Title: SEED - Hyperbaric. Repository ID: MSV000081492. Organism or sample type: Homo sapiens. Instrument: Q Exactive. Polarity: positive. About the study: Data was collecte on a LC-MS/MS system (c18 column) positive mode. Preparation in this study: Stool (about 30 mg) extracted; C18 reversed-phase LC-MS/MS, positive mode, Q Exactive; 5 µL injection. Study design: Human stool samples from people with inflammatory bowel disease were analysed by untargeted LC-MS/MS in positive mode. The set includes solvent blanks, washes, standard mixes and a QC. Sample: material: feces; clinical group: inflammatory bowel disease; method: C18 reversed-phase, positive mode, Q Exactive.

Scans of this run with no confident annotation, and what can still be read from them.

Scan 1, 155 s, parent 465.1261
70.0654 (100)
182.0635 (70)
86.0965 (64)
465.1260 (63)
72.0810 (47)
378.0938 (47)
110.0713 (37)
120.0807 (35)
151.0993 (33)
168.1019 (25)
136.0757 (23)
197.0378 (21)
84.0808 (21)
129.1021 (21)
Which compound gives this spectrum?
Low-mass fragments fit 136.0757 C8H10NO+, 129.1021 C6H13N2O+, 120.0807 C8H10N+, 110.0713 C5H8N3+, 86.0965 C5H12N+, 84.0808 C5H10N+, 72.0810 C4H10N+, 70.0654 C4H8N+. Possible markers: 136.0757 (tyrosine immonium), 120.0807 (phenylalanine immonium), 110.0713 (histidine immonium). Ranked ion formulas (unconfirmed): C20H25N4O5S2+ (score 0.36, explains 100%); C28H21N2O3S+ (score 0.19, explains 94%). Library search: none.

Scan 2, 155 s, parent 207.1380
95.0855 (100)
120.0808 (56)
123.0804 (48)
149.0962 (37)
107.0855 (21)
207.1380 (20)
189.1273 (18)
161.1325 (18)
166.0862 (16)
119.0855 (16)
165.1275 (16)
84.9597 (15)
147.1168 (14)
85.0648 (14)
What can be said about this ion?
Mass differences fit H2O to 189.1273, C2H2O to 165.1275, CH2O2 to 161.1325, C2H4O2 to 147.1168. Low-mass fragments fit 165.1275 C11H17O+, 161.1325 C12H17+, 149.0962 C10H13O+, 147.1168 C11H15+, 123.0804 C8H11O+, 119.0855 C9H11+, 107.0855 C8H11+, 95.0855 C7H11+, 85.0648 C5H9O+. No formula scored well. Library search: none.

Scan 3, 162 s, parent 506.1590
70.0654 (100) = C4H8N+
330.1267 (85) = C17H20N3O2S+ (C6H8O6 lost)
86.0966 (72) = C5H12N+
182.0632 (52) = C9H12NOS+
129.1022 (50) = C6H13N2O+
84.0809 (37) = C5H10N+
120.0808 (30) = C8H10N+
149.0710 (29) = C8H9N2O+
72.0810 (24) = C4H10N+
84.0444 (18) = C4H6NO+
110.0713 (17) = C5H8N3+
168.1018 (14) = C9H14NO2+
116.0704 (11) = C5H10NO2+
226.1555 (10) = C11H20N3O2+
What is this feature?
C23H28N3O8S+; most likely C23H27N3O8S as [M+H]+. No structure assigned. This scan alone may not settle the call.
